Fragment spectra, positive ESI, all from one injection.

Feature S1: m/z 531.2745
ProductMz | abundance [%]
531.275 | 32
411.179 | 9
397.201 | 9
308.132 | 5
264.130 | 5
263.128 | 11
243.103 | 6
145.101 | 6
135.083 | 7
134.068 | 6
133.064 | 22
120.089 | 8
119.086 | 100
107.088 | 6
Low-mass fragments fit 145.101 C11H13+, 119.086 C9H11+. Eluted at 231 s.

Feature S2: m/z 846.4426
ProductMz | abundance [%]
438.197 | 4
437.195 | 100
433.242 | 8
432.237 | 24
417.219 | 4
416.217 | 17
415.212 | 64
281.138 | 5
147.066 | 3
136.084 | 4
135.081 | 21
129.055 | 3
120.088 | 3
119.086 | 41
Tentative composition C48H64NO12+. This ion alone may not settle the call. Eluted at 232 s.
Fragment ions: 437.195 = C26H29O6+ | 432.237 = C24H34NO6+ | 415.212 = C24H31O6+ | 281.138 = C15H21O5+ | 135.081 = C9H11O+ | 119.086 = C9H11+

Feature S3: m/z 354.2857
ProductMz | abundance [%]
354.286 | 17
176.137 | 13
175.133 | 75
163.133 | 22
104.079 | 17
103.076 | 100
Tentatively CCCCOCCOCCOCOCCOCCOCCCC (C17H36O6, [M+NH4]+). Likely class: Organooxygen compounds. Eluted at 244 s.
Candidates for C17H36O6 [M+NH4]+, with the chance of each: CCCCOCCOCCOCOCCOCCOCCCC: 0.52 | CC(C)COCCOCCOCOCCOCCOCC(C)C: 0.08 | other: 0.40
Fragment ions: 354.286 = C17H40NO6+ precursor | 175.133 = C9H19O3+ | 163.133 = C8H19O3+ | 103.076 = C5H11O2+

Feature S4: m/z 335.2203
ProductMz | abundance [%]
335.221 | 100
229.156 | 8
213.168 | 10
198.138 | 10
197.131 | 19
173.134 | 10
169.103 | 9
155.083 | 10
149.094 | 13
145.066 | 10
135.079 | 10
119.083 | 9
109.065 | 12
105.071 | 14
Tentative composition C20H31O4+. Eluted at 245 s.

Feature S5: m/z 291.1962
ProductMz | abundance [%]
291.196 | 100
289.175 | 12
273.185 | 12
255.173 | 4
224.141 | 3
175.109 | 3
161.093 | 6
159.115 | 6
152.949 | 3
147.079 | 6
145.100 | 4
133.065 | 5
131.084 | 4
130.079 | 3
Ion formula C18H27O3+; adduct and structure open. A better scan would help confirm this. Eluted at 255 s.

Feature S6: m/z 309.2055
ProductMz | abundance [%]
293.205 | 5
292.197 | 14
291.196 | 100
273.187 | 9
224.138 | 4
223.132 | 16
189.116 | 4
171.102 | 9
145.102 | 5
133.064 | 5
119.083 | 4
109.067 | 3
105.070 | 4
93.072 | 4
Ion C18H29O4+, likely [M+H]+ of C18H28O4; structure open. Eluted at 255 s.
Fragment ions: 291.196 = C18H27O3+ | 223.132 = C13H19O3+ | 171.102 = C9H15O3+ | 145.102 = C11H13+ | 133.064 = C9H9O+

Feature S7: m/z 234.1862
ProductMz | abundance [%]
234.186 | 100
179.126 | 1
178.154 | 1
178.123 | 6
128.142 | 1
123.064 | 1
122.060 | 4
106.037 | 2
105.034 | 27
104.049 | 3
Tentatively N,N-dibutylbenzamide, CCCCN(CCCC)C(=O)c1ccccc1 (C15H23NO, [M+H]+). Likely class: Benzene and substituted derivatives. Eluted at 270 s.
Candidates for C15H23NO [M+H]+, with the chance of each: N,N-dibutylbenzamide, CCCCN(CCCC)C(=O)c1ccccc1: 0.51 | other: 0.49
Fragment ions: 234.186 = C15H24NO+ precursor | 178.123 = C11H16NO+ | 122.060 = C7H8NO+ | 105.034 = C7H5O+ | 104.049 = C7H6N+

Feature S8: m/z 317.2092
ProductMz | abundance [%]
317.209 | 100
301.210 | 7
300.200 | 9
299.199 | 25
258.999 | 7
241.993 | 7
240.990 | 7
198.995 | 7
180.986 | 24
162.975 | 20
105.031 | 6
Ion C18H30NaO3+, likely [M+Na]+ of C18H30O3; structure open. Eluted at 279 s.

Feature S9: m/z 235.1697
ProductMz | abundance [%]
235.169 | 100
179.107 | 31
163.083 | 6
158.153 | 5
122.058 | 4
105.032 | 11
Ion C15H23O2+, likely [M+H]+ of C15H22O2; structure open. Eluted at 318 s.
Fragment ions: 235.169 = C15H23O2+ precursor | 179.107 = C11H15O2+

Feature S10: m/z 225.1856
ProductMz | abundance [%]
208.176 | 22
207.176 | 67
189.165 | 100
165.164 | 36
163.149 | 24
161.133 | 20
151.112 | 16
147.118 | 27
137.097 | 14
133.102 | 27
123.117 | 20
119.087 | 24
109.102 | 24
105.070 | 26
Ion C14H25O2+, likely [M+H]+ of C14H24O2; structure open. Eluted at 324 s.
Fragment ions: 189.165 = C14H21+ | 165.164 = C12H21+ | 163.149 = C12H19+ | 161.133 = C12H17+ | 151.112 = C10H15O+ | 147.118 = C11H15+ | 137.097 = C9H13O+ | 123.117 = C9H15+ | 119.087 = C9H11+ | 109.102 = C8H13+ | 105.070 = C8H9+

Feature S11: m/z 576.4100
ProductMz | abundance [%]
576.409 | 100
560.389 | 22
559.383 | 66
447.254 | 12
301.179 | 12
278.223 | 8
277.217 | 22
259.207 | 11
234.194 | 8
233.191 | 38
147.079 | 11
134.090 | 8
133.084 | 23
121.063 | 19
Likely Anapoe-X-114, CC(C)(C)CC(C)(C)c1ccc(OCCOCCOCCOCCOCCOCCOCCOCCO)cc1 (C30H54O9, [M+NH4]+). Likely class: Benzene and substituted derivatives. Eluted at 328 s.
Candidates for C30H54O9 [M+NH4]+, with the chance of each: Anapoe-X-114, CC(C)(C)CC(C)(C)c1ccc(OCCOCCOCCOCCOCCOCCOCCOCCO)cc1: 0.72 | CCCCCCCCc1ccc(OCCOCCOCCOCCOCCOCCOCCOCCO)cc1: 0.04 | other: 0.24
Fragment ions: 576.409 = C30H58NO9+ precursor | 559.383 = C30H55O9+ | 301.179 = C19H25O3+ | 277.217 = C18H29O2+ from *CCOCCOc1ccc(C(C)(C)CC(C)(C)C)cc1 | 233.191 = C16H25O+ from *CCOc1ccc(C(C)(C)CC(C)(C)C)cc1

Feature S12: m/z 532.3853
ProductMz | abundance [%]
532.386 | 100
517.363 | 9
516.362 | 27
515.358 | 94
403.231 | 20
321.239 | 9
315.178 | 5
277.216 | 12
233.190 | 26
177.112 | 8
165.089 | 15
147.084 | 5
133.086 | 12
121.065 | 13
Likely CC(C)(C)CC(C)(C)c1ccc(OCCOCCOCCOCCOCCOCCOCCO)cc1 (C28H50O8, [M+NH4]+). Likely class: Benzene and substituted derivatives. Eluted at 329 s.
Candidates for C28H50O8 [M+NH4]+, with the chance of each: CC(C)(C)CC(C)(C)c1ccc(OCCOCCOCCOCCOCCOCCOCCO)cc1: 0.75 | CCCCCC(C)(C)c1ccc(OCCOCCOCCOCCOCCOCCOCCO)cc1: 0.04 | other: 0.21
Fragment ions: 532.386 = C28H54NO8+ precursor | 515.358 = C28H51O8+ | 403.231 = C20H35O8+ from *c1ccc(OCCOCCOCCOCCOCCOCCOCCO)cc1 | 315.178 = C16H27O6+ | 277.216 = C18H29O2+ from *CCOCCOc1ccc(C(C)(C)CC(C)(C)C)cc1 | 233.190 = C16H25O+ from *CCOc1ccc(C(C)(C)CC(C)(C)C)cc1 | 121.065 = C8H9O+

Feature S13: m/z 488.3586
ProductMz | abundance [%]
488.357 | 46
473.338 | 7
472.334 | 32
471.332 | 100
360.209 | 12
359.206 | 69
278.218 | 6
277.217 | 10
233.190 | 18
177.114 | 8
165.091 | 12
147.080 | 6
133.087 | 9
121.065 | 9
Likely CC(C)(C)CC(C)(C)c1ccc(OCCOCCOCCOCCOCCOCCO)cc1 (C26H46O7, [M+NH4]+). Likely class: Benzene and substituted derivatives. Eluted at 331 s.
Candidates for C26H46O7 [M+NH4]+, with the chance of each: CC(C)(C)CC(C)(C)c1ccc(OCCOCCOCCOCCOCCOCCO)cc1: 0.75 | other: 0.25
Fragment ions: 488.357 = C26H50NO7+ precursor | 471.332 = C26H47O7+ | 359.206 = C18H31O7+ from *c1ccc(OCCOCCOCCOCCOCCOCCO)cc1 | 233.190 = C16H25O+ from *CCOc1ccc(C(C)(C)CC(C)(C)C)cc1 | 165.091 = C10H13O2+ | 147.080 = C10H11O+ | 121.065 = C8H9O+

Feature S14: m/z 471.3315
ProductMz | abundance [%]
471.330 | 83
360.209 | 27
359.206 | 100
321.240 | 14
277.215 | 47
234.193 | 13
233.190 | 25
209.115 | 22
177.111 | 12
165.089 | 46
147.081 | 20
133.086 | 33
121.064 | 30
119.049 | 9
Tentatively CC(C)(C)CC(C)(C)c1ccc(OCCOCCOCCOCCOCCOCCO)cc1 (C26H46O7, [M+H]+). Eluted at 331 s.
Candidates for C26H46O7 [M+H]+, with the chance of each: CC(C)(C)CC(C)(C)c1ccc(OCCOCCOCCOCCOCCOCCO)cc1: 0.59 | other: 0.41
Fragment ions: 471.330 = C26H47O7+ precursor | 359.206 = C18H31O7+ | 277.215 = C18H29O2+ | 233.190 = C16H25O+ | 147.081 = C10H11O+ | 121.064 = C8H9O+ | 119.049 = C8H7O+

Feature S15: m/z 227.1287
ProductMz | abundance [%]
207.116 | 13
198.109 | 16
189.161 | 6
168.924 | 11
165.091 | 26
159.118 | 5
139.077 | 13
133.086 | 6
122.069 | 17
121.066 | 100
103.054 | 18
Ion C12H19O4+, likely [M+H]+ of C12H18O4; structure open. A better scan would help confirm this. Eluted at 332 s.
Fragment ions: 165.091 = C10H13O2+ | 133.086 = C6H13O3+ | 121.066 = C8H9O+ | 103.054 = C8H7+

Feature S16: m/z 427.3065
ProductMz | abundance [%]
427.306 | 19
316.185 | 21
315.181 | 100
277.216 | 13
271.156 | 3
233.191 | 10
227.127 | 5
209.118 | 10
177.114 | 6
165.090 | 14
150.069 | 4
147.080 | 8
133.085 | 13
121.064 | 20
Likely CC(C)(C)CC(C)(C)c1ccc(OCCOCCOCCOCCOCCO)cc1 (C24H42O6, [M+H]+). Likely class: Benzene and substituted derivatives. Eluted at 332 s.
Candidates for C24H42O6 [M+H]+, with the chance of each: CC(C)(C)CC(C)(C)c1ccc(OCCOCCOCCOCCOCCO)cc1: 0.72 | other: 0.28
Fragment ions: 427.306 = C24H43O6+ precursor | 315.181 = C16H27O6+ from *c1ccc(OCCOCCOCCOCCOCCO)cc1 | 277.216 = C18H29O2+ from *CCOCCOc1ccc(C(C)(C)CC(C)(C)C)cc1 | 233.191 = C16H25O+ from *CCOc1ccc(C(C)(C)CC(C)(C)C)cc1 | 227.127 = C12H19O4+ | 209.118 = C12H17O3+ | 165.090 = C10H13O2+ | 147.080 = C10H11O+ | 121.064 = C8H9O+

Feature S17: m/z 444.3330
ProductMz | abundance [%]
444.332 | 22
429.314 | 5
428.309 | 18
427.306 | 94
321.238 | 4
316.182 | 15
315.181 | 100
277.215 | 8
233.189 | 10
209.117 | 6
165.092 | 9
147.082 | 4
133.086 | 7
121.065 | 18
Likely CC(C)(C)CC(C)(C)c1ccc(OCCOCCOCCOCCOCCO)cc1 (C24H42O6, [M+NH4]+). Likely class: Benzene and substituted derivatives. Eluted at 332 s.
Candidates for C24H42O6 [M+NH4]+, with the chance of each: CC(C)(C)CC(C)(C)c1ccc(OCCOCCOCCOCCOCCO)cc1: 0.75 | CCCCCC(C)(C)c1ccc(OCCOCCOCCOCCOCCO)cc1: 0.05 | other: 0.20
Fragment ions: 444.332 = C24H46NO6+ precursor | 427.306 = C24H43O6+ | 315.181 = C16H27O6+ from *c1ccc(OCCOCCOCCOCCOCCO)cc1 | 233.189 = C16H25O+ from *CCOc1ccc(C(C)(C)CC(C)(C)C)cc1 | 209.117 = C12H17O3+ | 165.092 = C10H13O2+ | 121.065 = C8H9O+

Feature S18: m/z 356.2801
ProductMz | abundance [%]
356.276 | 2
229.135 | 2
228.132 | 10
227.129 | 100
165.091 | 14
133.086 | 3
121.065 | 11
Tentatively CC(C)(C)CC(C)(C)c1ccc(OCCOCCOCCO)cc1 (C20H34O4, [M+NH4]+). Likely class: Benzene and substituted derivatives. Eluted at 333 s.
Candidates for C20H34O4 [M+NH4]+, with the chance of each: CC(C)(C)CC(C)(C)c1ccc(OCCOCCOCCO)cc1: 0.63 | CCCCCC(C)(C)c1ccc(OCCOCCOCCO)cc1: 0.06 | other: 0.31
Fragment ions: 356.276 = C20H38NO4+ precursor | 227.129 = C12H19O4+ | 165.091 = C10H13O2+ | 121.065 = C8H9O+

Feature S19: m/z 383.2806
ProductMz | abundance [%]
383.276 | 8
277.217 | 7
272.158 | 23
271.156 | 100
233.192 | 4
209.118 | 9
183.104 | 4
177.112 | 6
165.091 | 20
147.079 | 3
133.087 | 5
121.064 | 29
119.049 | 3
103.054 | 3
Tentatively Triton X-45(n=4), CC(C)(C)CC(C)(C)c1ccc(OCCOCCOCCOCCO)cc1 (C22H38O5, [M+H]+). Likely class: Benzene and substituted derivatives. Eluted at 333 s.
Candidates for C22H38O5 [M+H]+, with the chance of each: Triton X-45(n=4), CC(C)(C)CC(C)(C)c1ccc(OCCOCCOCCOCCO)cc1: 0.69 | CCCCCC(C)(C)c1ccc(OCCOCCOCCOCCO)cc1: 0.04 | other: 0.27
Fragment ions: 383.276 = C22H39O5+ precursor | 277.217 = C18H29O2+ | 271.156 = C14H23O5+ | 209.118 = C12H17O3+ | 165.091 = C10H13O2+ | 121.064 = C8H9O+

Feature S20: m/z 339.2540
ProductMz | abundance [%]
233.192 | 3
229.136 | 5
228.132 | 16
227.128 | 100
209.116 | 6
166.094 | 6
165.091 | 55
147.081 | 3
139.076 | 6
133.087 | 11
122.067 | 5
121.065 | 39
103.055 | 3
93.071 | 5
Tentatively CC(C)(C)CC(C)(C)c1ccc(OCCOCCOCCO)cc1 (C20H34O4, [M+H]+). Eluted at 333 s.
Candidates for C20H34O4 [M+H]+, with the chance of each: CC(C)(C)CC(C)(C)c1ccc(OCCOCCOCCO)cc1: 0.67 | CCCCCC(C)(C)c1ccc(OCCOCCOCCO)cc1: 0.03 | other: 0.30
Fragment ions: 227.128 = C12H19O4+ | 209.116 = C12H17O3+ | 165.091 = C10H13O2+ | 139.076 = C8H11O2+ | 121.065 = C8H9O+

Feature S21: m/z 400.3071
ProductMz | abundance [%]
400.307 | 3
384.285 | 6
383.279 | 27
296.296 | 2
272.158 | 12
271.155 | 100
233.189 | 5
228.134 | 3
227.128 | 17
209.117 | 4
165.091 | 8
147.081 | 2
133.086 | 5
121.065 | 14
Tentatively Triton X-45(n=4), CC(C)(C)CC(C)(C)c1ccc(OCCOCCOCCOCCO)cc1 (C22H38O5, [M+NH4]+). Eluted at 334 s.
Candidates for C22H38O5 [M+NH4]+, with the chance of each: Triton X-45(n=4), CC(C)(C)CC(C)(C)c1ccc(OCCOCCOCCOCCO)cc1: 0.67 | CCCCCC(C)(C)c1ccc(OCCOCCOCCOCCO)cc1: 0.03 | other: 0.30
Fragment ions: 400.307 = C22H42NO5+ precursor | 383.279 = C22H39O5+ | 271.155 = C14H23O5+ | 227.128 = C12H19O4+ | 209.117 = C12H17O3+ | 165.091 = C10H13O2+ | 121.065 = C8H9O+

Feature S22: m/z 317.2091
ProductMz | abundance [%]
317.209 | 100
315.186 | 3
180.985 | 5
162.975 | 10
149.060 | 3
Ion formula C20H29O3+; adduct and structure open. A better scan would help confirm this. Eluted at 336 s.

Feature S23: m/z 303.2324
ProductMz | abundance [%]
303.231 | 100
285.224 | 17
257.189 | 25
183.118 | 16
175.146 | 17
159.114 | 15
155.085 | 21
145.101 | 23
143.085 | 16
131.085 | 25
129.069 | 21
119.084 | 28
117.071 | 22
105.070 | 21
Ion formula C20H31O2+; adduct and structure open. Eluted at 336 s.

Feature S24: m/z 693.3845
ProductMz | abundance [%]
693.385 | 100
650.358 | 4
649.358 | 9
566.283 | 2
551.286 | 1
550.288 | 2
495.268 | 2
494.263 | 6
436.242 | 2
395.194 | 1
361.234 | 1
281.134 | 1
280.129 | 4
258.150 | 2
Ion C36H54N4NaO8+, likely [M+Na]+ of C36H54N4O8; structure open. Likely class: Peptidomimetics. Eluted at 339 s.
Fragment ions: 693.385 = C36H54N4NaO8+ precursor | 650.358 = C35H51N2NaO8+• | 258.150 = C16H20NO2+

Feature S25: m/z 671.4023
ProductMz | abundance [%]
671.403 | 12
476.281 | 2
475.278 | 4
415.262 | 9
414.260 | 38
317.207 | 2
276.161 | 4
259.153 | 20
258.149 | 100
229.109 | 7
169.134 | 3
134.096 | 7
Ion C36H55N4O8+, likely [M+H]+ of C36H54N4O8; structure open. This ion alone may not settle the call. Eluted at 339 s.
Fragment ions: 671.403 = C36H55N4O8+ precursor | 414.260 = C20H36N3O6+ | 258.149 = C16H20NO2+ | 134.096 = C9H12N+

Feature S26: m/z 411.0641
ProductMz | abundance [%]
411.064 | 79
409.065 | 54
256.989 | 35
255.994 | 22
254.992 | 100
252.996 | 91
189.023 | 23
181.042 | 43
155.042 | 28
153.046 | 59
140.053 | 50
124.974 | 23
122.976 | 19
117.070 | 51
Low-mass fragments fit 117.070 C9H9+. Eluted at 366 s.

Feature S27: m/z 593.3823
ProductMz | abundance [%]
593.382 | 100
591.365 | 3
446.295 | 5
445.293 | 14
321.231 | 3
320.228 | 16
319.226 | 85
Ion C35H54NaO6+, likely [M+Na]+ of C35H54O6; structure open. This ion alone may not settle the call. Eluted at 389 s.

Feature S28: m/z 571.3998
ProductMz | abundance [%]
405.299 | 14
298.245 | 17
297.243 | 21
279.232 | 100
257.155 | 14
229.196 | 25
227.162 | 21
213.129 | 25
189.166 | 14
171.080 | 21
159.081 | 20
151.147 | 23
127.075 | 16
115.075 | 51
Tentative composition C35H55O6+. Eluted at 390 s.
Fragment ions: 405.299 = C25H41O4+ | 297.243 = C18H33O3+ | 279.232 = C18H31O2+ | 257.155 = C17H21O2+ | 229.196 = C17H25+ | 213.129 = C15H17O+ | 171.080 = C12H11O+ | 159.081 = C11H11O+ | 151.147 = C11H19+ | 127.075 = C7H11O2+ | 115.075 = C6H11O2+

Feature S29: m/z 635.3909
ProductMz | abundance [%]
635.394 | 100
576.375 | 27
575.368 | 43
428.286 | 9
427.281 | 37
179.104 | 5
Tentative composition C37H56NaO7+. Eluted at 391 s.
Fragment ions: 635.394 = C37H56NaO7+ precursor | 576.375 = C35H53NaO5+• | 575.368 = C35H52NaO5+ | 179.104 = C9H16NaO2+

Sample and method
Source: Cyanobacteria
Instrument: maXis
Study: Cyanobacteria Plate 32 33 34
Tags: cyanobacterial extracts
